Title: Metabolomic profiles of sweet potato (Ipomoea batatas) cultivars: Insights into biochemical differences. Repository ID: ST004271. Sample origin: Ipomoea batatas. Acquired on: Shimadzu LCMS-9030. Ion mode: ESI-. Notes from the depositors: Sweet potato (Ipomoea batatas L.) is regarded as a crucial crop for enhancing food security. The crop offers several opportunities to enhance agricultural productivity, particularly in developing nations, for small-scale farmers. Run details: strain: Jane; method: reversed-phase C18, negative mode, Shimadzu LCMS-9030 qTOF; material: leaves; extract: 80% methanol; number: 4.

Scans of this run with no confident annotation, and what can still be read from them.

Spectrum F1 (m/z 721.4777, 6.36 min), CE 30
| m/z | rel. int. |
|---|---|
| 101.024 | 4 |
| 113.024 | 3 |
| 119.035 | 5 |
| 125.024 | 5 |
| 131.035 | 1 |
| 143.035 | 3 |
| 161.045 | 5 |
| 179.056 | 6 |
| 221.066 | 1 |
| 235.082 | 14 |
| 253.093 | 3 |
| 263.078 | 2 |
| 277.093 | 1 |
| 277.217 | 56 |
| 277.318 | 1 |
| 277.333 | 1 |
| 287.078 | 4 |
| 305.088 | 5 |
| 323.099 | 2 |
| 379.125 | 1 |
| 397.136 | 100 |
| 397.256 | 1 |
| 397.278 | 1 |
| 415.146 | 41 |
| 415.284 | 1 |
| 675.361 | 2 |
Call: Formula candidates: C36H70N2O10P- (score 0.22, explains 97%). The spectrum may be mixed.

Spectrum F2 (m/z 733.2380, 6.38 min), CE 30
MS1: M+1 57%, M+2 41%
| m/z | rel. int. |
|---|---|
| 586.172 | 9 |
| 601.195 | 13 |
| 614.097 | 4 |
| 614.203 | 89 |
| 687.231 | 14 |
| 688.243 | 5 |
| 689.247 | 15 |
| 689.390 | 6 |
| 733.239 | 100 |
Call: Formula candidates: C46H38O7P- (score 0.20, explains 85%); C28H45O22- (score 0.18, explains 85%); C35H42ClN2O13- (score 0.08, explains 85%). Neutral losses: CO2 to 689.247, CH2O2 to 687.231, C5H8O4 to 601.195.

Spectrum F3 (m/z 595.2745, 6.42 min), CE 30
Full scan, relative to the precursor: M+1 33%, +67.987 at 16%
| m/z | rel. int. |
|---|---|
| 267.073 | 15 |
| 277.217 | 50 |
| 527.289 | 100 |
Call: Ion formula probably C28H44NaO12-. Another ion of the same compound would help confirm this.

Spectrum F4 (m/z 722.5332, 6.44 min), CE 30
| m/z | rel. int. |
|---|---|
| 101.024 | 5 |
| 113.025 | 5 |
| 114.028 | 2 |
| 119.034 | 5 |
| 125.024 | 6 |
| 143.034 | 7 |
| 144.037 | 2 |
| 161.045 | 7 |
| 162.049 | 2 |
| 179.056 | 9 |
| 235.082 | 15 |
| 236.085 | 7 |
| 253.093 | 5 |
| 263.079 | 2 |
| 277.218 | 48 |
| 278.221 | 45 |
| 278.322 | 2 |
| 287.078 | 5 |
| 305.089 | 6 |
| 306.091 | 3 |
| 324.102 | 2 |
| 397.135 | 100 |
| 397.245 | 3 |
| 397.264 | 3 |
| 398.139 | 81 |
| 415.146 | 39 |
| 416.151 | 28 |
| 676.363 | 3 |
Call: Fragments with one fitting formula: 113.025 C5H5O3-, 101.024 C4H5O3-. The spectrum may be mixed.

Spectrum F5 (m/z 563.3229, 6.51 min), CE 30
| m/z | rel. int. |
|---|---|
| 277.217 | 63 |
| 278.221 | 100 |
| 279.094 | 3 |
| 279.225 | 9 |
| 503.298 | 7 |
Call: Formula candidates: C25H48N4O8P- (score 0.14, explains 100%). The spectrum may be mixed.

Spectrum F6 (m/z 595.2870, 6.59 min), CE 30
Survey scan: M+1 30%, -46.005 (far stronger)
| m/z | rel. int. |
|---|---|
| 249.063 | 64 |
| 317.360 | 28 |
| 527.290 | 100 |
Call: The ion is C27H48O12P-. This scan alone may not settle the call.

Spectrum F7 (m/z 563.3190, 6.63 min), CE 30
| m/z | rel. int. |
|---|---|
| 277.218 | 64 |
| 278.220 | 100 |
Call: The ion is C27H49NO9P-. What was isolated is the M+1 isotope of that ion. The spectrum may be mixed.

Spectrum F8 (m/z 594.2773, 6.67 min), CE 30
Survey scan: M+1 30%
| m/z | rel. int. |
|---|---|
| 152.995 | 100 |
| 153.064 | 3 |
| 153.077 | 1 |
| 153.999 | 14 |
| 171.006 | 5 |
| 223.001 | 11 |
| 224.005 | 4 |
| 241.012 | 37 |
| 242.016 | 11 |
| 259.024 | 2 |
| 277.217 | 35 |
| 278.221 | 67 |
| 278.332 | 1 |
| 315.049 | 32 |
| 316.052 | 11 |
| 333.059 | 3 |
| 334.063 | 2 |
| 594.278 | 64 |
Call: The ion is C27H46O12P-. Likely class: Glycerophospholipids. What was isolated is the M+1 isotope of that ion.
